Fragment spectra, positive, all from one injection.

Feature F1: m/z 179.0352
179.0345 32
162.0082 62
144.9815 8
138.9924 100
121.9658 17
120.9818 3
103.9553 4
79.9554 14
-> Likely inorganic or metal-containing ion. Elutes at 0.8 min.

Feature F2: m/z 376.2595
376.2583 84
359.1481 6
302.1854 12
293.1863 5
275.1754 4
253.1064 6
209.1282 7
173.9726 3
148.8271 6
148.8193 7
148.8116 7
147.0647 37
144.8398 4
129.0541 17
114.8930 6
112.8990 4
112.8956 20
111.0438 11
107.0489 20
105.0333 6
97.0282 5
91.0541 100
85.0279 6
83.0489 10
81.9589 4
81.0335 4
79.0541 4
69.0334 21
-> Fragments: 107.0489 C7H7O+, 91.0541 C7H7+, 69.0334 C4H5O+. Tentatively CC(C)(C)C(=O)Nc1cc(NC(=O)C(C)(C)C)cc(NC(=O)C(C)(C)C)c1 or a related isomer (C21H33N3O3, [M+H]+). Elutes at 0.6 min.
Possible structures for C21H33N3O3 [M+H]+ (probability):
  0.42 CC(C)(C)C(=O)Nc1cc(NC(=O)C(C)(C)C)cc(NC(=O)C(C)(C)C)c1
  0.05 N-[3,5-bis(2-methylbutanoylamino)phenyl]-2-methylbutanamide, CCC(C)C(=O)Nc1cc(NC(=O)C(C)CC)cc(NC(=O)C(C)CC)c1
  0.53 other

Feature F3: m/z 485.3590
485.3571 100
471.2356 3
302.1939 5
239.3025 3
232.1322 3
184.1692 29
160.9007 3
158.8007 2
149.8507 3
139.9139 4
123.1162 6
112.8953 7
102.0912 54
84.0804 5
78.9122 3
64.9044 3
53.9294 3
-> C26H49N2O6+; most likely C26H48N2O6 as [M+H]+. No structure assigned. A better scan would help confirm this. Elutes at 0.6 min.
Possible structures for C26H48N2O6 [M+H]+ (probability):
  0.29 CC1(C)CC(OC(=O)CCC(=O)OC2CC(C)(C)N(CCO)C(C)(C)C2)CC(C)(C)N1CCO
  0.05 CCON1C(C)(C)CC(OC(=O)CCC(=O)OC2CC(C)(C)N(OCC)C(C)(C)C2)CC1(C)C
  0.03 CC1(C)CC(C(CC(=O)O)(C(=O)O)C2CC(C)(C)N(CCO)C(C)(C)C2)CC(C)(C)N1CCO
  0.03 CC(O)N1C(C)(C)CC(OC(=O)CCC(=O)OC2CC(C)(C)N(C(C)O)C(C)(C)C2)CC1(C)C
  0.60 other

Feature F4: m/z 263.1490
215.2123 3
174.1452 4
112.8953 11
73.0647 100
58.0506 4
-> C12H23O6+; most likely C12H22O6 as [M+H]+. No structure assigned. Elutes at 0.6 min.
Possible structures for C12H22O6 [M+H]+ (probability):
  0.25 Etoglucid, C(COCCOCC1CO1)OCCOCC1CO1
  0.75 other

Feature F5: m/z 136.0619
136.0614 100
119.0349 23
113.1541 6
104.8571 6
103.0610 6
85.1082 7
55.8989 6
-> Neutral losses: NH3 to 119.0349. The ion is C5H6N5+. Elutes at 1.1 min.

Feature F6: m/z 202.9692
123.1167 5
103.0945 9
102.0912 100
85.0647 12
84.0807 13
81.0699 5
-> Not annotated. Elutes at 1.4 min.

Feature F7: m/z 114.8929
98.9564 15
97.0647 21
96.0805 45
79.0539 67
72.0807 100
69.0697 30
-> No annotation. Elutes at 0.8 min.

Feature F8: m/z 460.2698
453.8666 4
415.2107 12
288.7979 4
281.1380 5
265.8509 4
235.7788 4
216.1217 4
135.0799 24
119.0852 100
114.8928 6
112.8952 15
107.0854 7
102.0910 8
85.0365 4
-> Tentative composition C26H38NO6+. A better scan would help confirm this. Elutes at 0.6 min.

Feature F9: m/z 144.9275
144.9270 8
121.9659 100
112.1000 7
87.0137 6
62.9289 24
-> Likely inorganic or metal-containing ion. Elutes at 1.1 min.

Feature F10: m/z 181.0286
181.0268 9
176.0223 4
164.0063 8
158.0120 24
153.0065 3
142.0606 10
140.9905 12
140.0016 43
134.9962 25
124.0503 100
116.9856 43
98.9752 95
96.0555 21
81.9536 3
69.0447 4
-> Likely calcium adduct ion: CaC6H9N2O2+. A better scan would help confirm this. Elutes at 0.7 min.

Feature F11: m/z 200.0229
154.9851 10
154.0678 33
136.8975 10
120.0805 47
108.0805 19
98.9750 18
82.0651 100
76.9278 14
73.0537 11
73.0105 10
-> Unassigned. Elutes at 1.2 min.

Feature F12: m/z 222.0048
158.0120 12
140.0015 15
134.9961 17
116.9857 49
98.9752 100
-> Likely calcium adduct ion: CaC6H9NO4Na+. Elutes at 0.9 min.

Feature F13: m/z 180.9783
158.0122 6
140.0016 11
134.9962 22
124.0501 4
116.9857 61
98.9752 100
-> Likely inorganic or metal-containing ion. Elutes at 1.1 min.

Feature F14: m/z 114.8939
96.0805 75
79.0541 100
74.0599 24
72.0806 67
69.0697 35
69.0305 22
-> No confident match or formula. Elutes at 1.7 min.

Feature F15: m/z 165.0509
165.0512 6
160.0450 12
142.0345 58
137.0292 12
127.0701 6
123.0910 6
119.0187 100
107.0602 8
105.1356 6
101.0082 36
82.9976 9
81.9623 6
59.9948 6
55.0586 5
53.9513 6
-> Likely magnesium adduct ion: MgC6H9N2O2+. Elutes at 0.8 min.

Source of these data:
Instrument: Thermo Fusion
Run type: standard
Material: metabolite standards
Method: positive ion mode
Project: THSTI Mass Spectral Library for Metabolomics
